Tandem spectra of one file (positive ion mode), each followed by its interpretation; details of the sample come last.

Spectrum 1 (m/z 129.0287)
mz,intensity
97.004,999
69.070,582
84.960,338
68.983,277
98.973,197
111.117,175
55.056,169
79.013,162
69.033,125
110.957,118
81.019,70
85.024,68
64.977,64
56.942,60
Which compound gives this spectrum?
Not annotated. Elutes at 510 s.

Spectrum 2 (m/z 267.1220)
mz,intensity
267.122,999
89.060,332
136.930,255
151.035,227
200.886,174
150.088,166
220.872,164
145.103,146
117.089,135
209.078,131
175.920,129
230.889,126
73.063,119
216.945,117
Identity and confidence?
Ion formula probably C12H20NaO5+. The call may need more than this one scan. Elutes at 492 s.

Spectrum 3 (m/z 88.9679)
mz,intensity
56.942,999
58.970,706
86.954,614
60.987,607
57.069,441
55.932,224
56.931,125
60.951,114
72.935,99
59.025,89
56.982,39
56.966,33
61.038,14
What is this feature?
Reads as inorganic or metal-containing ion. Elutes at 552 s.

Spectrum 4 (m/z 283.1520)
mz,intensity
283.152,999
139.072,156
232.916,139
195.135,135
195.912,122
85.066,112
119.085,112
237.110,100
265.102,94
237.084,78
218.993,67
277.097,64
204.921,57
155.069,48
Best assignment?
Losses from the precursor: C2H6O to 237.110. Elutes at 513 s.

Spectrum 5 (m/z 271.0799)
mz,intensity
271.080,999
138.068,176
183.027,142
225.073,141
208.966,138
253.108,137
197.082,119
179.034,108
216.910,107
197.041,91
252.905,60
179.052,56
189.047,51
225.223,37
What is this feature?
Ranked ion formulas (unconfirmed): C16H15O2S+ (32% of fragment height). Losses from the precursor: CH2O2 to 225.073. Elutes at 520 s.

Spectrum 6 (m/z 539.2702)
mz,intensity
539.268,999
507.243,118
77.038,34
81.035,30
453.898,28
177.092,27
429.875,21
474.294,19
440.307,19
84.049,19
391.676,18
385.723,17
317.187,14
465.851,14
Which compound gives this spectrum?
Losses from the precursor: CH4O to 507.243. Elutes at 555 s.

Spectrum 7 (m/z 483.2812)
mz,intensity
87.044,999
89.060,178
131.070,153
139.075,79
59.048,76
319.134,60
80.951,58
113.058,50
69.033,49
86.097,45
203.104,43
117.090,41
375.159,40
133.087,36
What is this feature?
No confident match or formula. Elutes at 535 s.

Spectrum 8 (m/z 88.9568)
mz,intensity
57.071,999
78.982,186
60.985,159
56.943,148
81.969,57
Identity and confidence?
Reads as inorganic or metal-containing ion. This scan alone may not settle the call. Elutes at 561 s.

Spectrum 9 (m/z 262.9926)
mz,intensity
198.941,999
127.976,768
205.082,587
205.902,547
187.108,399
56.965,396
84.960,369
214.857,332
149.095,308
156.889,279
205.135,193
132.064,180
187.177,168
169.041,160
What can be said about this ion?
Reads as inorganic or metal-containing ion. Elutes at 501 s.

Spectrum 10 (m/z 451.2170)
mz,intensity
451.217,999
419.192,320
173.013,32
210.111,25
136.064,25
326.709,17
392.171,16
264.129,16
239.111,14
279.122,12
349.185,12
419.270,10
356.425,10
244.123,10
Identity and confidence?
Ranked ion formulas (unconfirmed): C25H31N4O2S+ (64% of fragment height). Losses from the precursor: CH4O to 419.192. Elutes at 509 s.

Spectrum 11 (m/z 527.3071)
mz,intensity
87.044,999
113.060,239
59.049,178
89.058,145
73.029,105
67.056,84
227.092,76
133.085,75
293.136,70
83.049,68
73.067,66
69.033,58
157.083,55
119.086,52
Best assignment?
Ion formula probably C24H47O12+. Elutes at 555 s.
Peak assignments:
227.092 C11H15O5+
119.086 C9H11+
113.060 C6H9O2+
87.044 C4H7O2+
83.049 C5H7O+
73.029 C3H5O2+
69.033 C4H5O+
59.049 C3H7O+

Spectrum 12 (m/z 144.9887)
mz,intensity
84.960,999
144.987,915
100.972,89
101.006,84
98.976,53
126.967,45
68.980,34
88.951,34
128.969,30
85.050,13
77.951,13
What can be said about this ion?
Reads as inorganic or metal-containing ion. Elutes at 526 s.

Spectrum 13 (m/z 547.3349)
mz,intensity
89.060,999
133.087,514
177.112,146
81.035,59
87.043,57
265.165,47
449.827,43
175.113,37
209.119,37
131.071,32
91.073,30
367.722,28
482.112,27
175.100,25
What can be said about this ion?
Likely dodecaethylene glycol, OCCOCCOCCOCCOCCOCCOCCOCCOCCOCCOCCOCCO or a close isomer (C24H50O13, [M+H]+). Class: Organooxygen compounds. Elutes at 543 s.
Peak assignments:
265.165 C12H25O6+
177.112 C8H17O4+
133.087 C6H13O3+
89.060 C4H9O2+
Ranked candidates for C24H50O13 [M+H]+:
0.45 dodecaethylene glycol, OCCOCCOCCOCCOCCOCCOCCOCCOCCOCCOCCOCCO
0.55 other

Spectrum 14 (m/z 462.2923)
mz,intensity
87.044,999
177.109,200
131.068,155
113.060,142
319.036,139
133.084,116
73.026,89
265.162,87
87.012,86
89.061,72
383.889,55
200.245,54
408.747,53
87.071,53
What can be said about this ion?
Ion formula probably C19H44NO11+. Elutes at 496 s.
Peak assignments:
113.060 C6H9O2+
89.061 C4H9O2+
87.044 C4H7O2+
Ranked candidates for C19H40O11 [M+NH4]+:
0.26 OCCOCCOCCOCCOCCOCCOCCOCCOCCOCO
0.09 COC(O)COCCOCCOCCOCCOCCOCCOCCOCCO
0.04 OCCOCCOCCOCC(COCCOCCOCCO)OCCOCCO
0.61 other

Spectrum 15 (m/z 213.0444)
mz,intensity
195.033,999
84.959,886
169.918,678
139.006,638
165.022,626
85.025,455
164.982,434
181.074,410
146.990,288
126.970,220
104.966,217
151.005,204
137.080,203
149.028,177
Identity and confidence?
Losses from the precursor: H2O to 195.033, CH2O2 + H2O to 149.028. Elutes at 547 s.

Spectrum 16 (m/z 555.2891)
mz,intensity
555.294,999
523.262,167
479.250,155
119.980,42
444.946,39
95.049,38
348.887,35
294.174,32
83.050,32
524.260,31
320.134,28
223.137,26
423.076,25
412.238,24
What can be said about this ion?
Losses from the precursor: CH4O to 523.262. Elutes at 516 s.

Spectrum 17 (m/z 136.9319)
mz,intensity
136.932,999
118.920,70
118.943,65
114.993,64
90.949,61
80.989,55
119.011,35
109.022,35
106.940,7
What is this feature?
Reads as inorganic or metal-containing ion. This scan alone may not settle the call. Elutes at 534 s.

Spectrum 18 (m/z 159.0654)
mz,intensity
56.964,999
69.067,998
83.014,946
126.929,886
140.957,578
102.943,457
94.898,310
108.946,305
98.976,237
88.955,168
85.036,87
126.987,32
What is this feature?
Ion formula probably C7H11O4+. This scan alone may not settle the call. Much of the strong signal is not assigned to this ion. Elutes at 513 s.

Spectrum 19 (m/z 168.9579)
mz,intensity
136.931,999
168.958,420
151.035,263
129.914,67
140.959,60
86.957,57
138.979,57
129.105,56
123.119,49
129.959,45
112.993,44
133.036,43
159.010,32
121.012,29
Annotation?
Reads as inorganic or metal-containing ion. This scan alone may not settle the call. Elutes at 529 s.

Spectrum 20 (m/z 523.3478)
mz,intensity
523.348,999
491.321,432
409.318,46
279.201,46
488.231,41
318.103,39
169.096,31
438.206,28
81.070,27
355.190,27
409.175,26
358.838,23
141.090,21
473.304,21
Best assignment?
Losses from the precursor: CH4O to 491.321. Elutes at 557 s.

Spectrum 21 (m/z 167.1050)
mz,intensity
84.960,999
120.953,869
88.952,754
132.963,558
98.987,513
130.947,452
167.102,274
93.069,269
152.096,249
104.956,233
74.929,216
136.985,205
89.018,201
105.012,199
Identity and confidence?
No confident match or formula. Elutes at 495 s.

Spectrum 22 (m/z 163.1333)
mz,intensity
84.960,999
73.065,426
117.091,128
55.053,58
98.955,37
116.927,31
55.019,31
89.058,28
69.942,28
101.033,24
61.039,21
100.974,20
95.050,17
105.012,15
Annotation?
Likely formula C8H18O3 ([M+H]+, ion C8H19O3+). Much of the strong signal is not assigned to this ion. Elutes at 548 s.

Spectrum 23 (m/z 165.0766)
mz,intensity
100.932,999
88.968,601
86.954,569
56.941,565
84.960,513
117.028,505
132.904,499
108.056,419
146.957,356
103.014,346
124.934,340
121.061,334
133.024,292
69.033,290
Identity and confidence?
Ion formula probably C6H13O5+. Much of the strong signal is not assigned to this ion. Elutes at 513 s.

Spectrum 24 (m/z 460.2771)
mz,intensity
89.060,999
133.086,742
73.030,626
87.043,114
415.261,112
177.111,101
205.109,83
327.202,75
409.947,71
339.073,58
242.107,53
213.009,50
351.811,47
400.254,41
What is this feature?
Ion formula probably C19H42NO11+. This ion alone may not settle the call. Elutes at 523 s.
Peak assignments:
400.254 C17H38NO9+ loss of C2H4O2
327.202 C14H31O8+
133.086 C6H13O3+
89.060 C4H9O2+

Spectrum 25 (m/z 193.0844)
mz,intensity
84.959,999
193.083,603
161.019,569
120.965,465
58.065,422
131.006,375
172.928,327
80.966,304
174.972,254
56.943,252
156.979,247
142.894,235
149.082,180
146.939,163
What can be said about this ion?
No annotation. Elutes at 536 s.

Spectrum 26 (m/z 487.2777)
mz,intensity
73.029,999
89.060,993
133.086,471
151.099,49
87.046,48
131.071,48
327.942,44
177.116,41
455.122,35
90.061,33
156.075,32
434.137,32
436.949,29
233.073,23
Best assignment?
Ion formula probably C21H43O12+. Elutes at 544 s.
Peak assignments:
133.086 C6H13O3+
131.071 C6H11O3+
89.060 C4H9O2+
73.029 C3H5O2+
Ranked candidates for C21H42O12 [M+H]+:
0.14 O=COCCOCCOCCOCCOCCOCCOCCOCCOCCOCCO (in silico)
0.86 other

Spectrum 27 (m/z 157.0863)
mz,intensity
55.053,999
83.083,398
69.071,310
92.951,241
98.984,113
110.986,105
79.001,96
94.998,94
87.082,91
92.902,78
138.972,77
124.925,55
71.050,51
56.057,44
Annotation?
Likely formula C8H12O3 ([M+H]+, ion C8H13O3+). Elutes at 546 s.

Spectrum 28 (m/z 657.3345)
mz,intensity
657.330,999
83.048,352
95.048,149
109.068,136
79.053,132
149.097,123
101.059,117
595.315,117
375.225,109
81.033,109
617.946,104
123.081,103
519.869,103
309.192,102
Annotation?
No confident match or formula. Elutes at 550 s.

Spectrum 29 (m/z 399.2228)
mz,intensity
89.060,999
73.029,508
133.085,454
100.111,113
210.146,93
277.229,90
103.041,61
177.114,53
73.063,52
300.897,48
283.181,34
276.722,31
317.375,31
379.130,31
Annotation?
Ion formula probably C17H35O10+. This ion alone may not settle the call. Elutes at 498 s.
Peak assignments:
89.060 C4H9O2+
73.029 C3H5O2+

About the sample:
Organism or sample type: Mus musculus
MS platform: 6545 Q-TOF LC/MS
Extract: chloroform-methanol-water (1:3:1)
Material: bronchoalveolar lavage fluid
Treatment: ARDS, LPS
Health: ARDS
Latitude and longitude as deposited: 40.00 N, 83.02 W
Title: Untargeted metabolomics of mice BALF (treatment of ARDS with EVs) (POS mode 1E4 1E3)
Keywords: BALF, Mouse, ARDS, lung inflammation, Extracellular vesicles
